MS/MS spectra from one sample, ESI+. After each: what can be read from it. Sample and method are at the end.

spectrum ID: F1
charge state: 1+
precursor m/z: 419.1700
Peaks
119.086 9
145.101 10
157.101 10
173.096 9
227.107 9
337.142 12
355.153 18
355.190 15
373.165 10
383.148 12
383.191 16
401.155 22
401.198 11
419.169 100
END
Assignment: Composition C22H27O8+; not identified further. Eluted at 6.0 min.

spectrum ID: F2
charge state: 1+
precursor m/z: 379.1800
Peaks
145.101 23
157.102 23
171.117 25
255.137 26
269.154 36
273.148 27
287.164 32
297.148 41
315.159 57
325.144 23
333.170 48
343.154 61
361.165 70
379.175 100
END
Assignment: Reads as calcium adduct ion (CaC16H34NO4Cl+). Eluted at 6.0 min.

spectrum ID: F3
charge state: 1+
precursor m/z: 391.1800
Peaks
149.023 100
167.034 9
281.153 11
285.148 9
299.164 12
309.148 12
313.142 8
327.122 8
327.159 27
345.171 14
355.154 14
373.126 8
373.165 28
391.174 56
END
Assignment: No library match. No confident formula. Eluted at 6.0 min.

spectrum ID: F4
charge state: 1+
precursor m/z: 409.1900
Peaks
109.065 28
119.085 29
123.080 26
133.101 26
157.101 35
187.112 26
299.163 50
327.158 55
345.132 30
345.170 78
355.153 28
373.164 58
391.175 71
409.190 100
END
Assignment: Reads as calcium adduct ion (CaC17H36NO5Cl+). Eluted at 6.0 min.

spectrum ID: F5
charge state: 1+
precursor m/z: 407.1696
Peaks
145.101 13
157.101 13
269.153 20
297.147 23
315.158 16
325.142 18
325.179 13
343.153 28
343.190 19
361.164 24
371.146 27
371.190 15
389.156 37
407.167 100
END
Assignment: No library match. No confident formula. Precursor loses CH2O2 to 361.164, CH2O2 + H2O to 343.153. Small ions: 145.101 C11H13+. Eluted at 6.0 min.

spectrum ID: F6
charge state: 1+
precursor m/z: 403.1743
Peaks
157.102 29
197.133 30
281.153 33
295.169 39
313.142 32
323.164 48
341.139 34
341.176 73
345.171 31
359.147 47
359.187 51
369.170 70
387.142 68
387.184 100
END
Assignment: Reads as metal adduct ion. Eluted at 6.0 min.

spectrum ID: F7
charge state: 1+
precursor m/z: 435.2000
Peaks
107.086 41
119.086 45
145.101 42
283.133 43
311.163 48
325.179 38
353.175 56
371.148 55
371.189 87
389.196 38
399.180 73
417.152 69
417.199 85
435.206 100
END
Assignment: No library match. No confident formula. Precursor loses 2 H2O to 399.180. Small ions: 145.101 C11H13+, 119.086 C9H11+, 107.086 C8H11+. Eluted at 6.0 min.

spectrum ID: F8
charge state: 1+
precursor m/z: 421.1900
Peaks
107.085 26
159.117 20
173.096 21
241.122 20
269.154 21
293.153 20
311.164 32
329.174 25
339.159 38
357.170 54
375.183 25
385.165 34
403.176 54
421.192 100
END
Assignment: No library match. No confident formula. Small ions: 159.117 C12H15+, 107.085 C8H11+. Eluted at 6.1 min.

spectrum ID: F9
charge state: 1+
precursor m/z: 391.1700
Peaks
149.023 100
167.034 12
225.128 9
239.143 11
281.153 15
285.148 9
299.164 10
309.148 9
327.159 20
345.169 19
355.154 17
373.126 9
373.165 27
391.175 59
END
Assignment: Reads as calcium adduct ion (CaC16H33NO5S+). Eluted at 6.1 min.

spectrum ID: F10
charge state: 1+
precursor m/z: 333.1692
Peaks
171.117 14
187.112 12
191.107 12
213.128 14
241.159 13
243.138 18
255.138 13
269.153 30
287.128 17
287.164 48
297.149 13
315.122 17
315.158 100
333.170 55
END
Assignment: Fragment formulas: 287.164 C18H23O3+, 287.128 C17H19O4+, 269.153 C18H21O2+, 243.138 C16H19O2+, 213.128 C15H17O+, 171.117 C13H15+. Composition C19H25O5+; not identified further. Eluted at 6.1 min.

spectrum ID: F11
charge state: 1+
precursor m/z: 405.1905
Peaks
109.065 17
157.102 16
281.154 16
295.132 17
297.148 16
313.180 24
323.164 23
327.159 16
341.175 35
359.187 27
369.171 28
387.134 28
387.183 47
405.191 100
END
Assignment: Ion C22H29O7+, likely [M+H]+ of C22H28O7; structure open. Eluted at 6.2 min.

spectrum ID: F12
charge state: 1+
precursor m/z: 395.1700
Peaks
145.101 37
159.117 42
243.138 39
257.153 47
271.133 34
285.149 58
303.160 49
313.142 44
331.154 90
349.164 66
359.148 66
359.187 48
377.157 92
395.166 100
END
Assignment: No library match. No confident formula. Precursor loses 2 H2O to 359.148, CH2O2 to 349.164, CH2O2 + H2O to 331.154. Small ions: 159.117 C12H15+, 145.101 C11H13+. Eluted at 6.4 min.

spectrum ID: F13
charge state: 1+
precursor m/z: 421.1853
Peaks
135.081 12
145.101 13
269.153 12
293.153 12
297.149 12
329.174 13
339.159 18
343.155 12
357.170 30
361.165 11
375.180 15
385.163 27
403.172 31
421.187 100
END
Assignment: Ion C22H29O8+, likely [M+H]+ of C22H28O8; structure open. Eluted at 6.5 min.
Chance of each structure for C22H28O8 [M+H]+: CC1CC12C(=O)C1=C(C(=O)C2O)C2(C)CCCC(C)(CC(=O)O)C2C(O)C1OC=O: 0.10; other: 0.90

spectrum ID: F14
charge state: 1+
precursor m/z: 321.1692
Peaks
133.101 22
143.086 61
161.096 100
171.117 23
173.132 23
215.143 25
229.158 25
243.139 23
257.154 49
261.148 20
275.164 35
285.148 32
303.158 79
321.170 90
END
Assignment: Ion C18H25O5+, likely [M+H]+ of C18H24O5; structure open. Eluted at 6.6 min.

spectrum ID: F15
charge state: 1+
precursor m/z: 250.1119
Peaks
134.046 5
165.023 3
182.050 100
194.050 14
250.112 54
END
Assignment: Peaks explained: 194.050 C7H8N5S+, 182.050 C6H8N5S+, 134.046 C5H4N5+. [M+H]+ of C11H15N5S; best candidate, uncertain: N-(3-methylbut-2-enyl)-2-methylsulfanyl-7H-purin-6-amine, CSc1nc(NCC=C(C)C)c2[nH]cnc2n1. Eluted at 7.1 min.
Chance of each structure for C11H15N5S [M+H]+: N-(3-methylbut-2-enyl)-2-methylsulfanyl-7H-purin-6-amine, CSc1nc(NCC=C(C)C)c2[nH]cnc2n1: 0.61; other: 0.39

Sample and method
Source given for the study: environmental samples
Instrument: Q Exactive
Preparation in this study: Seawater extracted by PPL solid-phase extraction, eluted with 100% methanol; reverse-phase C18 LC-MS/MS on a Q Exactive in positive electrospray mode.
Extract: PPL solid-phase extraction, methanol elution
Latitude and longitude as deposited: 34.85 N, 121.54 W
Material: seawater dissolved organic matter
Method: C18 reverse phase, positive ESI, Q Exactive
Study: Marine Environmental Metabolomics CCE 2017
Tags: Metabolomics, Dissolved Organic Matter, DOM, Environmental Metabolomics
